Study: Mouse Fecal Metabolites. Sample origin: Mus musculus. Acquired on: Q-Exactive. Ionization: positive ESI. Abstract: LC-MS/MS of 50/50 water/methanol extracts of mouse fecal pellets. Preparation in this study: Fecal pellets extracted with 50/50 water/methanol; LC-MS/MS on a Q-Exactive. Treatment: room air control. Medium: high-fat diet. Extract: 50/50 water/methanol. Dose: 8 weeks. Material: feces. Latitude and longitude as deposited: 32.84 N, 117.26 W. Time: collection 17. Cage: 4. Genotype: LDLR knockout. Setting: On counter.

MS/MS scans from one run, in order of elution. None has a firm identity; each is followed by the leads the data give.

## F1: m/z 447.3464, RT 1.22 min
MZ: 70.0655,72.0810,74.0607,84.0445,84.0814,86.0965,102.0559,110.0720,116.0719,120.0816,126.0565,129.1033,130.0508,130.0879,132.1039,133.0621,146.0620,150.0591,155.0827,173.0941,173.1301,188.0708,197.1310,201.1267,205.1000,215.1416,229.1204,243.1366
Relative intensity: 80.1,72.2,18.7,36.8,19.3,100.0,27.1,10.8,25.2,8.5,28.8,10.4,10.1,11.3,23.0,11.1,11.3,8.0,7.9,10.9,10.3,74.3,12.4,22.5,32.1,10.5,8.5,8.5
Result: By mass alone: 130.0508 C5H8NO3+, 129.1033 C6H13N2O+, 120.0816 C8H10N+, 102.0559 C4H8NO2+, 86.0965 C5H12N+, 84.0814 C5H10N+, 84.0445 C4H6NO+, 74.0607 C3H8NO+, 72.0810 C4H10N+, 70.0655 C4H8N+. Commonly read as 86.0965 (leucine or isoleucine immonium), 84.0814 (lysine or pipecolate immonium), 84.0445 (glutamate or glutamine fragment), though other structures fit.

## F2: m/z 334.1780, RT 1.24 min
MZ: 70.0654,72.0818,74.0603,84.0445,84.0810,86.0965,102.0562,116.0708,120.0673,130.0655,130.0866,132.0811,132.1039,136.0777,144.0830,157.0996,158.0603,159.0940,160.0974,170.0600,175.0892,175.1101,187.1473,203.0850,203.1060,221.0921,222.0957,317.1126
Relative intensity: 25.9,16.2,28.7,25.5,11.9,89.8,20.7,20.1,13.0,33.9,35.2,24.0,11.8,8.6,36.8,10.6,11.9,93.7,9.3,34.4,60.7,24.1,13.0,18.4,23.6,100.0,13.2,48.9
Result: Tentative composition C17H24N3O4+. This scan alone may not settle the call. Confidence 0.66.
Ranked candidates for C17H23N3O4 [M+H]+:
  CC(C)CC(NC(=O)C(N)CC1C(=O)Nc2ccccc21)C(=O)O (0.09)
  CC(C)CC(N)C(=O)NC(CC1C(=O)Nc2ccccc21)C(=O)O (in silico) (0.05)
  none of these (0.86)
Annotated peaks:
  70.0654 C4H8N+
  72.0818 C4H10N+
  74.0603 C3H8NO+
  84.0445 C4H6NO+
  84.0810 C5H10N+
  86.0965 C5H12N+
  116.0708 C5H10NO2+
  120.0673 C7H8N2+•
  130.0655 C9H8N+
  130.0866 C6H12NO2+
  132.0811 C9H10N+
  158.0603 C10H8NO+
  170.0600 C11H8NO+
  175.1101 C10H13N3+•
  187.1473 C14H19+
  203.0850 C16H11+
  203.1060 C13H15O2+
  221.0921 C11H13N2O3+

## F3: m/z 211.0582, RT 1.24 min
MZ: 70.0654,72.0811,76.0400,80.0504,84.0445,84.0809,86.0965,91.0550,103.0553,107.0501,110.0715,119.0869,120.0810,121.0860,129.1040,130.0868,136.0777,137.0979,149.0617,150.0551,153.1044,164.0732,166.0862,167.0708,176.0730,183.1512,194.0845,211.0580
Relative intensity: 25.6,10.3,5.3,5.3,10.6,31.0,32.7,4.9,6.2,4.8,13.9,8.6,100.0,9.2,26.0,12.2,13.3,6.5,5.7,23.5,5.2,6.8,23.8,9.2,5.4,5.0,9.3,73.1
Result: By mass alone: 80.0504 C5H6N+, 76.0400 C2H6NO2+.

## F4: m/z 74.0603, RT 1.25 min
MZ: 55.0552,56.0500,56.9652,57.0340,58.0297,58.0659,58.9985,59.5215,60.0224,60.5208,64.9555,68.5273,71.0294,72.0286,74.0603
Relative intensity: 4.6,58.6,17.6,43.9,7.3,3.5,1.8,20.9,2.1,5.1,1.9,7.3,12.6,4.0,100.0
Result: Likely formula C3H7NO ([M+H]+, ion C3H8NO+). Confidence 0.98.
Ranked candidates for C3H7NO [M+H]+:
  Aminoacetone, CC(=O)CN (0.26)
  Propanamide, CCC(N)=O (0.04)
  3-Aminopropanal, NCCC=O (0.03)
  none of these (0.67)
Annotated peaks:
  56.0500 C3H6N+ (loss of H2O)
  57.0340 C3H5O+ (loss of NH3)
  58.0297 C2H4NO+ (loss of CH4)
  74.0603 C3H8NO+ (precursor)

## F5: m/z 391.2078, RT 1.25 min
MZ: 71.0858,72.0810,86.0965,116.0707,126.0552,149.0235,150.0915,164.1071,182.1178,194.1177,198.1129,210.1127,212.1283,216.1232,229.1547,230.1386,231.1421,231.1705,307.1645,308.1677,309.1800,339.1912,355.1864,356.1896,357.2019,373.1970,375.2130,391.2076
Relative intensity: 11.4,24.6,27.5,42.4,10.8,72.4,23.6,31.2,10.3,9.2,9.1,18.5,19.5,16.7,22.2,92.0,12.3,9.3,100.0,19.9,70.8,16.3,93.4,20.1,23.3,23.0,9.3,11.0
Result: Likely formula C17H30N2O8 ([M+H]+, ion C17H31N2O8+). This scan alone may not settle the call. Confidence 0.85.
Annotated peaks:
  71.0858 C5H11+
  72.0810 C4H10N+
  86.0965 C5H12N+
  116.0707 C5H10NO2+
  126.0552 C6H8NO2+
  149.0235 C8H5O3+
  150.0915 C9H12NO+
  164.1071 C10H14NO+
  182.1178 C10H16NO2+
  194.1177 C11H16NO2+
  198.1129 C10H16NO3+
  210.1127 C11H16NO3+
  212.1283 C11H18NO3+
  216.1232 C10H18NO4+
  229.1547 C11H21N2O3+
  230.1386 C11H20NO4+
  231.1705 C11H23N2O3+
  307.1645 C16H23N2O4+ (loss of CH8O4)
  309.1800 C16H25N2O4+ (loss of CH6O4)
  355.1864 C17H27N2O6+ (loss of 2 H2O)
  373.1970 C17H29N2O7+ (loss of H2O)
  391.2076 C17H31N2O8+ (precursor)

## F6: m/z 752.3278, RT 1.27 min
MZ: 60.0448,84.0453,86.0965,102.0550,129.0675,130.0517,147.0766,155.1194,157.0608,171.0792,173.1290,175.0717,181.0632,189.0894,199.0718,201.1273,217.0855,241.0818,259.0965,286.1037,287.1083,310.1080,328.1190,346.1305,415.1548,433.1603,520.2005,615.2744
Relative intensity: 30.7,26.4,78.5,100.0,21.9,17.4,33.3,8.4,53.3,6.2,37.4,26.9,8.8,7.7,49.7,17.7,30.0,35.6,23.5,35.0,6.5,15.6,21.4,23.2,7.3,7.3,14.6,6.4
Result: Tentative composition C29H50N7O16+. Confidence 0.62.
Annotated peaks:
  60.0448 C2H6NO+
  84.0453 C4H6NO+
  86.0965 C5H12N+
  102.0550 C4H8NO2+
  130.0517 C8H6N2+•
  147.0766 C5H11N2O3+
  157.0608 C6H9N2O3+
  173.1290 C8H17N2O2+
  189.0894 C8H9N6+
  201.1273 C14H17O+
  217.0855 C13H13O3+

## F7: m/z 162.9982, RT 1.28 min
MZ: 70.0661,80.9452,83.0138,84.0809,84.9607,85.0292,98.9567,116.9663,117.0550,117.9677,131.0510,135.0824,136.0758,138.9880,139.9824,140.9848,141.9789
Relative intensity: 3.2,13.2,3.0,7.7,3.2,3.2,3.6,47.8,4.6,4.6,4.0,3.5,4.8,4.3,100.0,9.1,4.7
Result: Reads as inorganic or metal-containing ion. Confidence 0.80.

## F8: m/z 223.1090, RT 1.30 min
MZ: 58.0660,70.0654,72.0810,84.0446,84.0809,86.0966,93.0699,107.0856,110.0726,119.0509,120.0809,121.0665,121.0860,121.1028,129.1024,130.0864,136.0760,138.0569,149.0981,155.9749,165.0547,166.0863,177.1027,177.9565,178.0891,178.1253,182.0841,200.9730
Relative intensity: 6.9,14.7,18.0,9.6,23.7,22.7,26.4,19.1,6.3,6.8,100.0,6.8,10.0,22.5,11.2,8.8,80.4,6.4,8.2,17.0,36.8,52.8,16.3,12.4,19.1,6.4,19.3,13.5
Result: Tentatively Glycyl-phenylalanine, NCC(=O)NC(Cc1ccccc1)C(=O)O or a related isomer (C11H14N2O3, [M+H]+). Class: Carboxylic acids and derivatives. Confidence 0.59.
Ranked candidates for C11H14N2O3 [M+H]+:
  Glycyl-phenylalanine, NCC(=O)NC(Cc1ccccc1)C(=O)O (0.35)
  none of these (0.65)
Annotated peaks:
  58.0660 C3H8N+
  70.0654 C4H8N+
  72.0810 C4H10N+
  84.0446 C4H6NO+
  84.0809 C5H10N+
  86.0966 C5H12N+
  93.0699 C7H9+
  107.0856 C8H11+
  120.0809 C8H10N+
  130.0864 C6H12NO2+ (loss of C5H3NO)
  136.0760 C8H10NO+ (loss of C3H5NO2)
  165.0547 C9H9O3+ (loss of C2H6N2)
  166.0863 C9H12NO2+ (loss of C2H3NO)
  177.1027 C10H13N2O+ (loss of CH2O2)

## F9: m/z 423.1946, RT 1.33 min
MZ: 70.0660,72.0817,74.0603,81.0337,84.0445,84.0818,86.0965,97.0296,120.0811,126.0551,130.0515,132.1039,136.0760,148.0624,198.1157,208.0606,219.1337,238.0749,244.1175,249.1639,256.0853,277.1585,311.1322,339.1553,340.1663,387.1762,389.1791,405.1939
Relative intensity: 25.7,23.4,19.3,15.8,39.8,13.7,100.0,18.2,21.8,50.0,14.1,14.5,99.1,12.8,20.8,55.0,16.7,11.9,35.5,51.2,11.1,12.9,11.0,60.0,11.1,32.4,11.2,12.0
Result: By mass alone: 120.0811 C8H10N+, 97.0296 C5H5O2+, 86.0965 C5H12N+, 84.0818 C5H10N+, 84.0445 C4H6NO+, 74.0603 C3H8NO+, 72.0817 C4H10N+, 70.0660 C4H8N+. Commonly read as 120.0811 (phenylalanine immonium), 86.0965 (leucine or isoleucine immonium), 84.0445 (glutamate or glutamine fragment), though other structures fit.

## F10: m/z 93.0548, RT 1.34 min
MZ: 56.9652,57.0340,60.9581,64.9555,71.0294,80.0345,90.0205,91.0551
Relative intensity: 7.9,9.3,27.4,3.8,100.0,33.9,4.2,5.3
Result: Composition C3H9O3+; not identified further. Some main peaks are unassigned, so the spectrum may be mixed.

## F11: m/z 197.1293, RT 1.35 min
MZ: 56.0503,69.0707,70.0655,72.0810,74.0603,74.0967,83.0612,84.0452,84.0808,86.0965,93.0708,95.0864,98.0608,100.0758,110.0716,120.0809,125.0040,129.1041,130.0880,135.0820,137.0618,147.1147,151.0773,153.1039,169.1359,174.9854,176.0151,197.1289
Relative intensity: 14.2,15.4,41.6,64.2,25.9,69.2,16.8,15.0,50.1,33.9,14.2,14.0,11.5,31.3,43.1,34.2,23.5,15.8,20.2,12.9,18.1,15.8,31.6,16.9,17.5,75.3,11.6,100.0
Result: Likely formula C10H16N2O2 ([M+H]+, ion C10H17N2O2+). Confidence 0.73.
Annotated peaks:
  56.0503 C3H6N+
  69.0707 C5H9+
  70.0655 C4H8N+
  72.0810 C4H10N+
  74.0603 C3H8NO+
  74.0967 C4H12N+
  83.0612 C4H7N2+
  84.0452 C4H6NO+
  84.0808 C5H10N+
  86.0965 C5H12N+
  93.0708 C7H9+
  95.0864 C7H11+
  98.0608 C5H8NO+ (loss of C5H9NO)
  100.0758 C5H10NO+ (loss of C5H7NO)
  120.0809 C8H10N+ (loss of C2H7NO2)
  197.1289 C10H17N2O2+ (precursor)

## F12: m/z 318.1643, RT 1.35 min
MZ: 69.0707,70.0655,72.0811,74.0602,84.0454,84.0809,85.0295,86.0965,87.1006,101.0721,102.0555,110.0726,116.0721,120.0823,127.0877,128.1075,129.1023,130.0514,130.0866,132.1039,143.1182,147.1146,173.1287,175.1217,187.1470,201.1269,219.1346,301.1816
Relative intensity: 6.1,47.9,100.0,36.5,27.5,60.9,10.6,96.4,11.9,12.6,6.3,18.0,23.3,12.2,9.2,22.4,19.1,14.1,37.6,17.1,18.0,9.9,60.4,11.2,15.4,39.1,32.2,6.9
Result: Likely formula C13H23N3O6 ([M+H]+, ion C13H24N3O6+). This scan alone may not settle the call. Confidence 0.84.
Annotated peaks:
  69.0707 C5H9+
  70.0655 C4H8N+
  72.0811 C4H10N+
  74.0602 C3H8NO+
  84.0454 C4H6NO+
  84.0809 C5H10N+
  85.0295 C4H5O2+
  86.0965 C5H12N+
  101.0721 C4H9N2O+
  102.0555 C4H8NO2+
  127.0877 C6H11N2O+
  128.1075 C7H14NO+
  129.1023 C6H13N2O+
  130.0866 C6H12NO2+
  143.1182 C7H15N2O+
  173.1287 C8H17N2O2+
  201.1269 C12H15N3+•
  219.1346 C9H19N2O4+ (loss of C4H5NO2)

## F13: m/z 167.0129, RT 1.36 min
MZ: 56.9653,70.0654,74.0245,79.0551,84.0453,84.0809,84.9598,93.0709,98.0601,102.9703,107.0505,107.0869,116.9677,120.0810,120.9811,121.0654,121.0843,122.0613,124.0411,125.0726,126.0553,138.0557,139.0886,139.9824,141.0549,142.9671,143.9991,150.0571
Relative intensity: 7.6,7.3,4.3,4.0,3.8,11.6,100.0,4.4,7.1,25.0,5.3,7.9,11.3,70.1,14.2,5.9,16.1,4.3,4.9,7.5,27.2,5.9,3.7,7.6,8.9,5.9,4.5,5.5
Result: Likely calcium adduct ion: CaC5H7N2O2+. This scan alone may not settle the call. Confidence 0.84.

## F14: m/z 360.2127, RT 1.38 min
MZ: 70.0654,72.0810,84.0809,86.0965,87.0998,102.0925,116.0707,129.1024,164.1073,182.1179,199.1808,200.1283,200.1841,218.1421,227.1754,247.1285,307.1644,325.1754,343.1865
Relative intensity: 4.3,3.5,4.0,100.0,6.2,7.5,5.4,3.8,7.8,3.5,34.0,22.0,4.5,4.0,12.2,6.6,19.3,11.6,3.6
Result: Tentatively Leu-Leu-Asp, CC(C)CC(N)C(=O)NC(CC(C)C)C(=O)NC(CC(=O)O)C(=O)O or a related isomer (C16H29N3O6, [M+H]+). Confidence 0.51.
Ranked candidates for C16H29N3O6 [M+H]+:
  Leu-Leu-Asp, CC(C)CC(N)C(=O)NC(CC(C)C)C(=O)NC(CC(=O)O)C(=O)O (0.30)
  Leu-Ile-Asp, CCC(C)C(NC(=O)C(N)CC(C)C)C(=O)NC(CC(=O)O)C(=O)O (0.07)
  Ile-Leu-Asp, CCC(C)C(N)C(=O)NC(CC(C)C)C(=O)NC(CC(=O)O)C(=O)O (0.05)
  Ile-Ile-Asp, CCC(C)C(N)C(=O)NC(C(=O)NC(CC(=O)O)C(=O)O)C(C)CC (0.05)
  none of these (0.53)
Annotated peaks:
  70.0654 C4H8N+
  86.0965 C5H12N+
  102.0925 C5H12NO+
  116.0707 C5H10NO2+
  164.1073 C10H14NO+
  199.1808 C11H23N2O+
  200.1283 C10H18NO3+
  227.1754 C12H23N2O2+
  247.1285 C10H19N2O5+
  307.1644 C16H23N2O4+ (loss of 2 H2O + NH3)
  325.1754 C16H25N2O5+ (loss of H2O + NH3)

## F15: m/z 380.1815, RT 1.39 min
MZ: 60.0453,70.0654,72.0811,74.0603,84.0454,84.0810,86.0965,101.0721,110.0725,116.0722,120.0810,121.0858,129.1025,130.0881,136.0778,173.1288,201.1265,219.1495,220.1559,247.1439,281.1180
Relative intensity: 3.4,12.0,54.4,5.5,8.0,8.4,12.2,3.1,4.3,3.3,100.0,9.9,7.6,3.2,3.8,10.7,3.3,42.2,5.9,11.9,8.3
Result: Likely Val-Phe-Asp, CC(C)C(N)C(=O)NC(Cc1ccccc1)C(=O)NC(CC(=O)O)C(=O)O or a close isomer (C18H25N3O6, [M+H]+). Class: Polypeptides. Confidence 0.71.
Ranked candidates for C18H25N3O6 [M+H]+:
  Val-Phe-Asp, CC(C)C(N)C(=O)NC(Cc1ccccc1)C(=O)NC(CC(=O)O)C(=O)O (0.71)
  none of these (0.29)
Annotated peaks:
  70.0654 C4H8N+
  72.0811 C4H10N+
  74.0603 C3H8NO+
  84.0454 C4H6NO+
  84.0810 C5H10N+
  86.0965 C5H12N+
  120.0810 C8H10N+
  129.1025 C6H13N2O+
  173.1288 C8H17N2O2+
  219.1495 C13H19N2O+
  220.1559 C10H22NO4+
  247.1439 C14H19N2O2+

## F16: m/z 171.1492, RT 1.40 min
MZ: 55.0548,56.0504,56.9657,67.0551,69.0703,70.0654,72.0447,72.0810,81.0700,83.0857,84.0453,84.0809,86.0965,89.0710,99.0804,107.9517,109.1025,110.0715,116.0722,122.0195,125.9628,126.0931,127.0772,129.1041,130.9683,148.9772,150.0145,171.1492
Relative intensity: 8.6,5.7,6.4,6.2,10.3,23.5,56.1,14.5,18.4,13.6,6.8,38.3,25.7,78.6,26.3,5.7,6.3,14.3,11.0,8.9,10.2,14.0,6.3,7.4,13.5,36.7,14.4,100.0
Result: Likely formula C9H18N2O ([M+H]+, ion C9H19N2O+). Confidence 0.87.
Annotated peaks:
  55.0548 C4H7+
  56.0504 C3H6N+
  67.0551 C5H7+
  69.0703 C5H9+
  70.0654 C4H8N+
  72.0447 C3H6NO+ (loss of C6H13N)
  72.0810 C4H10N+ (loss of C5H9NO)
  81.0700 C6H9+ (loss of C3H10N2O)
  83.0857 C6H11+ (loss of C3H8N2O)
  84.0453 C4H6NO+ (loss of C5H13N)
  84.0809 C5H10N+ (loss of C4H9NO)
  86.0965 C5H12N+ (loss of C4H7NO)
  89.0710 C3H9N2O+ (loss of C6H10)
  99.0804 C6H11O+ (loss of C3H8N2)
  171.1492 C9H19N2O+ (precursor)

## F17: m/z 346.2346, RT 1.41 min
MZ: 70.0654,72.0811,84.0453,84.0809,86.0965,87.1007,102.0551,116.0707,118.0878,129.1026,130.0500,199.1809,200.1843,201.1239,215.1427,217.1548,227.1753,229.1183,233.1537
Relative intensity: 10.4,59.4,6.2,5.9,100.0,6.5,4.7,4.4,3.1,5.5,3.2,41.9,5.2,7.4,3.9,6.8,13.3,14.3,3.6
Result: Tentatively Leu-Leu-Thr, CC(C)CC(N)C(=O)NC(CC(C)C)C(=O)NC(C(=O)O)C(C)O or a related isomer (C16H31N3O5, [M+H]+). Class: Polypeptides. Confidence 0.50.
Annotated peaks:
  70.0654 C4H8N+
  72.0811 C4H10N+
  84.0453 C4H6NO+
  84.0809 C5H10N+
  86.0965 C5H12N+
  102.0551 C4H8NO2+
  116.0707 C5H10NO2+
  129.1026 C6H13N2O+
  199.1809 C11H23N2O+
  201.1239 C9H17N2O3+
  217.1548 C10H21N2O3+
  227.1753 C12H23N2O2+
  229.1183 C10H17N2O4+

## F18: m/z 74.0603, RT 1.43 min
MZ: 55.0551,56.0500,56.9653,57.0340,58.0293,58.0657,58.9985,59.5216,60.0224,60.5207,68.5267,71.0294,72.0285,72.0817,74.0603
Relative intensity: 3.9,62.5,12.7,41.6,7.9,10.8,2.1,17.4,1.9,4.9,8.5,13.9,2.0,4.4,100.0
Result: Likely formula C3H7NO ([M+H]+, ion C3H8NO+). Confidence 0.97.
Ranked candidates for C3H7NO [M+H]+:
  Aminoacetone, CC(=O)CN (0.26)
  Propanamide, CCC(N)=O (0.04)
  3-Aminopropanal, NCCC=O (0.03)
  none of these (0.67)
Annotated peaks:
  56.0500 C3H6N+ (loss of H2O)
  57.0340 C3H5O+ (loss of NH3)
  58.0293 C2H4NO+ (loss of CH4)
  74.0603 C3H8NO+ (precursor)

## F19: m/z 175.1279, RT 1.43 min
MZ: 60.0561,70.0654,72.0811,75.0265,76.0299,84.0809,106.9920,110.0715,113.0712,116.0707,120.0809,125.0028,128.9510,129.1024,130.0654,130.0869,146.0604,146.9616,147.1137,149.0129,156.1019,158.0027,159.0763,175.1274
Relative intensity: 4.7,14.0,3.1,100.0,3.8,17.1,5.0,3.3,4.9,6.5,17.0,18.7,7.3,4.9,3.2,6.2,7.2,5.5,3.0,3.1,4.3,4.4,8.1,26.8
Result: Tentative composition C8H19N2S+. Confidence 0.72.
Annotated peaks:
  70.0654 C4H8N+
  75.0265 C3H7S+
  84.0809 C5H10N+ (loss of C3H9NS)
  175.1274 C8H19N2S+ (precursor)
